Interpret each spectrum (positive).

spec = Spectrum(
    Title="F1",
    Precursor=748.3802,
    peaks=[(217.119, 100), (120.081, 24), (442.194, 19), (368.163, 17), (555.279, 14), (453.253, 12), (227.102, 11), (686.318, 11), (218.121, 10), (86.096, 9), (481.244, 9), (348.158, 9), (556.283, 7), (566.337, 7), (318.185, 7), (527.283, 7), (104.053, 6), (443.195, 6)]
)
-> Small ions: 120.081 C8H10N+, 86.096 C5H12N+. Formula: undetermined. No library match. Retention 270 s.

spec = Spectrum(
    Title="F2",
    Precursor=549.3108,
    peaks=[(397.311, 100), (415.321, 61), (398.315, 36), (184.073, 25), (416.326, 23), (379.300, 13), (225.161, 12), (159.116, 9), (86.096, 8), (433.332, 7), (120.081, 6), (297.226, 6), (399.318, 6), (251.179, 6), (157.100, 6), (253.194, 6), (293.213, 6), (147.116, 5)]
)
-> Small ions: 147.116 C11H15+, 120.081 C8H10N+, 86.096 C5H12N+. Formula: undetermined. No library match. Retention 280 s.

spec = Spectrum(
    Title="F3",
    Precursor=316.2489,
    peaks=[(85.029, 100, "C4H5O2+"), (316.247, 23, "C17H34NO4+ (precursor)"), (257.175, 15, "C14H25O4+ loss of C3H9N"), (257.131, 12), (229.133, 11), (155.142, 9), (144.103, 7), (145.106, 7), (110.071, 6), (258.179, 6), (86.033, 5)]
)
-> Tentative composition C17H34NO4+. A better scan would help confirm this. Confidence 0.89. Retention 301 s.

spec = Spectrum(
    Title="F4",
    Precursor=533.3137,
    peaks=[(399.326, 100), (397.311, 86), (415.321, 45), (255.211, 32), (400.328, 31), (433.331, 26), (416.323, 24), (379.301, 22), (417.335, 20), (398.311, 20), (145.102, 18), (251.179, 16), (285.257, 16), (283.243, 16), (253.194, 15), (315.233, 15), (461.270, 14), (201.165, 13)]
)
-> Composition C27H49O8S+; not identified further. Retention 308 s.

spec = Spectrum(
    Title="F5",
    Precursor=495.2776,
    peaks=[(464.283, 100), (126.022, 74), (201.164, 67, "C15H21+"), (339.268, 61, "C24H35O+"), (215.179, 49, "C16H23+"), (208.064, 42), (399.328, 27), (161.132, 27, "C12H17+"), (175.148, 26, "C13H19+"), (321.256, 26, "C24H33+"), (107.085, 24, "C8H11+"), (145.101, 24, "C11H13+"), (253.195, 22, "C19H25+"), (159.117, 21, "C12H15+"), (147.117, 19, "C11H15+"), (133.101, 18, "C10H13+"), (173.132, 18, "C13H17+"), (177.126, 18, "C12H17O+")]
)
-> Tentative composition C27H43O6S+. Another ion of the same compound would help confirm this. Confidence 0.57. Retention 322 s.

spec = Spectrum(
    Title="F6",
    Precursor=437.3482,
    peaks=[(437.348, 100, "C24H45N4O3+ (precursor)"), (158.092, 39, "C6H12N3O2+"), (175.119, 27, "C6H15N4O2+"), (378.301, 16, "C23H40NO3+ loss of CH5N3"), (116.070, 16, "C5H10NO2+"), (420.323, 11), (112.086, 8, "C5H10N3+"), (115.087, 6, "C5H11N2O+"), (379.301, 5), (130.098, 4, "C5H12N3O+"), (421.325, 3), (159.096, 3), (377.314, 3), (176.123, 2), (114.102, 2, "C5H12N3+"), (95.086, 2, "C7H11+"), (109.101, 2, "C8H13+"), (419.339, 2, "C24H43N4O2+ loss of H2O")]
)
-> Tentatively the lipid FA 18:2 amide of arginine (C24H44N4O3, [M+H]+). Confidence 0.50. Retention 347 s.

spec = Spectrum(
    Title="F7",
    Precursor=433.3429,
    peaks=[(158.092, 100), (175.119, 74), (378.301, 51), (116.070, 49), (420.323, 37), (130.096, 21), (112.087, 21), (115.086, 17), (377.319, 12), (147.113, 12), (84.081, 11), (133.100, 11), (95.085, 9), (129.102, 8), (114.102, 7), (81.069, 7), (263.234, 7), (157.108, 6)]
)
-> Composition C26H45N2O3+; not identified further. A better scan would help confirm this. Retention 348 s.

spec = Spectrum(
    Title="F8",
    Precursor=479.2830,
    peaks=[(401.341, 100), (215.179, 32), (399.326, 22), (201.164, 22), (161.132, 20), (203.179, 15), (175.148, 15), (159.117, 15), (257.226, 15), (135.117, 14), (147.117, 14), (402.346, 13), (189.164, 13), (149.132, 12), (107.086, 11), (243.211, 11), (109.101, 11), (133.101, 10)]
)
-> Precursor loses SO3 to 399.326. Small ions: 161.132 C12H17+, 159.117 C12H15+, 149.132 C11H17+, 147.117 C11H15+, 135.117 C10H15+, 133.101 C10H13+, 109.101 C8H13+, 107.086 C8H11+. Formula: undetermined. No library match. Retention 354 s.

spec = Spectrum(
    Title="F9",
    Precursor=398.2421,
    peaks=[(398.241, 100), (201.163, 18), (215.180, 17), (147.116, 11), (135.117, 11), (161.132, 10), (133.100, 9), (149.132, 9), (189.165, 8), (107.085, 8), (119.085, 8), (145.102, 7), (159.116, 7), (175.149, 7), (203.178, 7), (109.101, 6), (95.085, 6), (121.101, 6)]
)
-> Small ions: 159.116 C12H15+, 149.132 C11H17+, 147.116 C11H15+, 145.102 C11H13+, 135.117 C10H15+, 121.101 C9H13+, 119.085 C9H11+, 109.101 C8H13+, 107.085 C8H11+, 95.085 C7H11+. Formula: undetermined. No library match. Retention 356 s.

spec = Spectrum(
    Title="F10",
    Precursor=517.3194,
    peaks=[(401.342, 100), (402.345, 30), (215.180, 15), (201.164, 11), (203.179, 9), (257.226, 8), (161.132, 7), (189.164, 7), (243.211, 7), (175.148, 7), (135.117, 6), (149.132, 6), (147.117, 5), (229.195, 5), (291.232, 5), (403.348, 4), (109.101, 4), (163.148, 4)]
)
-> Ion C27H49O7S+, likely [M+H]+ of C27H48O7S; structure open. Retention 357 s.

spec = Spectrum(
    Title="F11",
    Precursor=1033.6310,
    peaks=[(401.342, 100, "C27H45O2+"), (481.298, 35), (402.345, 29), (482.301, 11), (517.319, 5), (403.348, 5)]
)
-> Tentative composition C54H97O14S2+. Likely class: Steroids and steroid derivatives. Confidence 0.74. Retention 358 s.

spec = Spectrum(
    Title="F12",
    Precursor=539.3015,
    peaks=[(459.345, 100, "C27H48NaO4+ loss of SO3"), (441.334, 71, "C27H46NaO3+ loss of H2O4S"), (460.348, 30), (442.337, 23), (423.324, 7), (461.352, 5), (443.341, 4)]
)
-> Ion C27H48NaO7S+, likely [M+Na]+ of C27H48O7S; structure open. Confidence 0.87. Retention 359 s.

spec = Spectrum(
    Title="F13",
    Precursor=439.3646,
    peaks=[(439.364, 100, "C24H47N4O3+ (precursor)"), (158.092, 39, "C6H12N3O2+"), (175.119, 33, "C6H15N4O2+"), (380.315, 20, "C23H42NO3+ loss of CH5N3"), (116.070, 18, "C5H10NO2+"), (112.087, 11, "C5H10N3+"), (422.338, 11, "C24H44N3O3+ loss of NH3"), (115.086, 8, "C5H11N2O+"), (130.096, 6), (423.339, 6), (381.325, 5), (159.093, 4), (121.099, 3), (95.084, 3), (135.120, 2), (379.332, 2, "C23H43N2O2+ loss of CH4N2O"), (84.080, 2, "C5H10N+"), (421.356, 2)]
)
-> Tentatively the lipid FA 18:1 amide of arginine (C24H46N4O3, [M+H]+). Confidence 0.51. Retention 365 s.

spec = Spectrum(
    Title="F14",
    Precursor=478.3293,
    peaks=[(184.073, 100, "C5H15NO4P+"), (104.106, 63, "C5H14NO+"), (401.342, 46), (449.257, 41), (215.180, 31), (304.264, 27), (161.133, 26, "C12H17+"), (431.247, 26), (383.331, 25), (365.320, 23), (147.116, 22, "C11H15+"), (135.116, 18, "C10H15+"), (201.164, 18, "C15H21+"), (125.000, 17, "C2H6O4P+"), (159.118, 16, "C12H15+"), (145.101, 15, "C11H13+"), (109.101, 15, "C8H13+"), (478.328, 15, "C24H49NO6P+ (precursor)")]
)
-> Tentative composition C24H49NO6P+. Likely class: Glycerophospholipids. Confidence 0.66. Retention 369 s.

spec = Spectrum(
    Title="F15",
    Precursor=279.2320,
    peaks=[(81.070, 100, "C6H9+"), (95.085, 96, "C7H11+"), (93.070, 35, "C7H9+"), (107.085, 31, "C8H11+"), (109.100, 26), (131.086, 18, "C10H11+"), (149.023, 15), (79.053, 15, "C6H7+"), (145.101, 13, "C11H13+"), (91.054, 12, "C7H7+"), (149.132, 12, "C11H17+"), (135.116, 9, "C10H15+"), (137.131, 9), (82.072, 9), (173.132, 9), (224.127, 8), (123.116, 8, "C9H15+"), (279.232, 8, "C18H31O2+ (precursor)")]
)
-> Likely the lipid FA 18:3 (C18H30O2, [M+H]+). Confidence 0.81. Retention 397 s.

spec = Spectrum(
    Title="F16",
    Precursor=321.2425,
    peaks=[(151.112, 100, "C10H15O+"), (321.244, 17, "C20H33O3+ (precursor)"), (152.114, 10), (179.144, 8), (122.073, 6), (123.079, 6), (165.127, 5, "C11H17O+"), (109.065, 4, "C7H9O+"), (265.181, 3), (319.225, 3), (91.053, 3)]
)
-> Tentatively 11-(3,4-dimethyl-5-propylfuran-2-yl)undec-10-enoic acid, CCCc1oc(C=CCCCCCCCCC(=O)O)c(C)c1C or a related isomer (C20H32O3, [M+H]+). Confidence 0.60. Retention 404 s.
Chance of each structure for C20H32O3 [M+H]+: 60% 11-(3,4-dimethyl-5-propylfuran-2-yl)undec-10-enoic acid, CCCc1oc(C=CCCCCCCCCC(=O)O)c(C)c1C; 40% not listed

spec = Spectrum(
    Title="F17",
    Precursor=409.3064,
    peaks=[(153.018, 100, "C7H5O4+"), (130.050, 53, "C5H8NO3+"), (139.039, 27, "C7H7O3+"), (129.067, 18), (105.070, 18, "C8H9+"), (161.132, 15, "C12H17+"), (181.049, 14, "C9H9O4+"), (135.118, 13), (133.101, 11, "C10H13+"), (127.039, 10, "C6H7O3+"), (264.269, 10, "C18H34N+"), (148.005, 9), (84.044, 9, "C4H6NO+"), (145.101, 9, "C11H13+"), (147.077, 9), (165.057, 9), (131.086, 9, "C10H11+"), (184.073, 8)]
)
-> Likely the lipid FA 18:2 amide of glutamine (C23H40N2O4, [M+H]+). Confidence 0.76. Retention 404 s.

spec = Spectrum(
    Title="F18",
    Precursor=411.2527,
    peaks=[(153.018, 100, "C7H5O4+"), (130.050, 27), (139.038, 18, "C7H7O3+"), (95.085, 16, "C7H11+"), (133.101, 16, "C10H13+"), (105.069, 15, "C8H9+"), (173.134, 14), (131.085, 13, "C10H11+"), (119.085, 13, "C9H11+"), (154.021, 12), (81.070, 12, "C6H9+"), (91.053, 12, "C7H7+"), (181.048, 11), (107.087, 10), (79.054, 10, "C6H7+"), (109.102, 9), (201.166, 9), (243.210, 9, "C18H27+")]
)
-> Tentatively CCC=CCC=CCC=CCC=CCC=CCCCC(=O)c1c(O)cc(O)cc1O or a related isomer (C26H34O4, [M+H]+). Confidence 0.52. Retention 405 s.
Chance of each structure: 47% CCC=CCC=CCC=CCC=CCC=CCCCC(=O)c1c(O)cc(O)cc1O as [M+H]+; 3% CCCC(O)CC=CCC=CCC=CCC=CCCCC(=O)c1c(O)cc(O)cc1O as [M+H-H2O]+; 50% not listed

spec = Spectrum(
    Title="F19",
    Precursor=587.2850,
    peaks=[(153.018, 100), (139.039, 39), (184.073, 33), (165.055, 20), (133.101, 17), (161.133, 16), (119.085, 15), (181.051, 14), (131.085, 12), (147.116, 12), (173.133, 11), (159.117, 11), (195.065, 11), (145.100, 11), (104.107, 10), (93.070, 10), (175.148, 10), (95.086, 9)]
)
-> Small ions: 173.133 C13H17+, 159.117 C12H15+, 147.116 C11H15+, 145.100 C11H13+, 139.039 C7H7O3+, 133.101 C10H13+, 131.085 C10H11+, 119.085 C9H11+, 104.107 C5H14NO+, 93.070 C7H9+. Formula: undetermined. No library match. Retention 406 s.

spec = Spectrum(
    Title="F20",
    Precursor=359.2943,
    peaks=[(135.117, 100, "C10H15+"), (149.132, 75, "C11H17+"), (107.086, 71, "C8H11+"), (121.101, 67, "C9H13+"), (95.086, 53, "C7H11+"), (359.292, 46, "C24H39O2+ (precursor)"), (163.148, 38, "C12H19+"), (109.102, 38), (81.070, 30, "C6H9+"), (133.101, 26, "C10H13+"), (195.139, 26, "C12H19O2+"), (147.116, 24, "C11H15+"), (177.127, 20, "C12H17O+"), (123.117, 19, "C9H15+"), (93.069, 18, "C7H9+"), (177.163, 17, "C13H21+"), (119.084, 17, "C9H11+"), (161.132, 16, "C12H17+")]
)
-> Tentatively Lithocholic acid, CC(CCC(=O)O)C1CCC2C3CCC4CC(O)CCC4(C)C3CCC12C (C24H40O3, [M+H-H2O]+). Confidence 0.60. Retention 429 s.
Chance of each structure for C24H40O3 [M+H-H2O]+: 60% Lithocholic acid, CC(CCC(=O)O)C1CCC2C3CCC4CC(O)CCC4(C)C3CCC12C; 4% CC(CCC(=O)O)C1CCC2C3CCC4CCCC(O)C4(C)C3CCC12C; 3% 7alpha-Hydroxy-5beta-cholan-24-oic Acid, CC(CCC(=O)O)C1CCC2C3C(O)CC4CCCCC4(C)C3CCC12C; 33% not listed

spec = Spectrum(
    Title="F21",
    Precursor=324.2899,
    peaks=[(95.085, 100, "C7H11+"), (81.070, 74, "C6H9+"), (306.279, 63, "C20H36NO+ loss of H2O"), (109.100, 56, "C8H13+"), (119.085, 35, "C9H11+"), (91.054, 28, "C7H7+"), (107.086, 25, "C8H11+"), (307.269, 25), (79.054, 24, "C6H7+"), (93.069, 24, "C7H9+"), (121.101, 24, "C9H13+"), (133.101, 21, "C10H13+"), (135.115, 20), (105.069, 18, "C8H9+"), (161.131, 18), (123.117, 17, "C9H15+"), (147.116, 14, "C11H15+"), (98.060, 13, "C5H8NO+")]
)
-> Ion C20H38NO2+, likely [M+H]+ of C20H37NO2; structure open. Confidence 0.98. Retention 433 s.

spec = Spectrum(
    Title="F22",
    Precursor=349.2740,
    peaks=[(179.143, 100, "C12H19O+"), (349.274, 56, "C22H37O3+ (precursor)"), (123.080, 55, "C8H11O+"), (293.211, 36, "C18H29O3+ loss of C4H8"), (248.201, 13), (151.112, 12, "C10H15O+"), (109.065, 9, "C7H9O+"), (294.216, 9), (180.147, 9), (119.086, 6, "C9H11+"), (147.116, 5, "C11H15+"), (137.097, 5, "C9H13O+"), (331.264, 5, "C22H35O2+ loss of H2O"), (135.081, 4), (165.128, 4, "C11H17O+"), (109.099, 4), (249.203, 4), (264.270, 4)]
)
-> Ion C22H37O3+, likely [M+H]+ of C22H36O3; structure open. Confidence 0.90. Retention 435 s.
Chance of each structure for C22H36O3 [M+H]+: 50% 12,15-Epoxy-13,14-dimethyleicosa-10,12,14-trienoic acid, CCCCCc1oc(C=CCCCCCCCCC(=O)O)c(C)c1C; 4% 10-(4-octylfuran-3-yl)dec-8-enoic acid, CCCCCCCCc1cocc1CC=CCCCCCCC(=O)O; 46% not listed

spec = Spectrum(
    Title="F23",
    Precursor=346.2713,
    peaks=[(179.143, 100, "C12H19O+"), (123.080, 73, "C8H11O+"), (293.210, 48), (346.272, 19, "C20H37NNaO2+ (precursor)"), (151.111, 18, "C10H15O+"), (109.065, 15, "C7H9O+"), (331.268, 9), (135.079, 8, "C7H12NaO+"), (121.101, 7, "C9H13+"), (180.144, 7), (193.159, 7, "C13H21O+"), (137.132, 7, "C10H17+"), (137.095, 7), (307.229, 6), (122.074, 6), (248.201, 5, "C16H26NO+ loss of C4H11NaO"), (136.090, 5), (105.069, 5, "C8H9+")]
)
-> Likely the lipid NAE 18:2 (C20H37NO2, [M+Na]+). Another ion of the same compound would help confirm this. Confidence 0.77. Retention 436 s.

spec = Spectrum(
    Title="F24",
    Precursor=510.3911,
    peaks=[(104.107, 100, "C5H14NO+"), (184.073, 73, "C5H15NO4P+"), (510.392, 63, "C26H57NO6P+ (precursor)"), (195.003, 30), (313.275, 28), (507.269, 25), (124.999, 20, "C2H6O4P+"), (176.993, 15), (86.096, 13, "C5H12N+"), (508.377, 12), (314.277, 12), (269.040, 10), (508.274, 9), (105.110, 8), (185.077, 6), (181.024, 5), (415.221, 5), (240.096, 3)]
)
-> Tentatively the lipid LPC O-18:0 (C26H56NO6P, [M+H]+). Confidence 0.59. Retention 439 s.

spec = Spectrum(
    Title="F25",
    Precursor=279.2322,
    peaks=[(95.085, 100, "C7H11+"), (81.070, 85, "C6H9+"), (109.101, 58, "C8H13+"), (123.117, 22, "C9H15+"), (79.054, 19, "C6H7+"), (121.101, 14, "C9H13+"), (93.070, 13, "C7H9+"), (107.085, 10, "C8H11+"), (135.116, 10, "C10H15+"), (137.132, 8, "C10H17+"), (133.102, 8, "C10H13+"), (91.053, 8, "C7H7+"), (105.069, 8, "C8H9+"), (131.085, 8, "C10H11+"), (173.132, 7), (96.089, 7), (147.117, 7, "C11H15+"), (145.100, 7, "C11H13+")]
)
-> Likely the lipid FA 18:3 (C18H30O2, [M+H]+). Confidence 0.83. Retention 460 s.

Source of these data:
Sample origin: Kyphosus
Instrument: maXis
Study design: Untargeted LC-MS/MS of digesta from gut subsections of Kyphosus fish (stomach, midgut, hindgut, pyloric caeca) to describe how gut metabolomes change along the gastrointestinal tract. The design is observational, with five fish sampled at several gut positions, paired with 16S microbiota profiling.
Run details: gut section: midgut 1; extract: 50% MeOH/H2O; material: gut digesta; method: polar C18, ESI positive, DDA, maXis HD
Data set: Fishgut Samples from Kona June 2019
Keywords: fish, gut, GI tract, pyloric caecum, stomach
MassIVE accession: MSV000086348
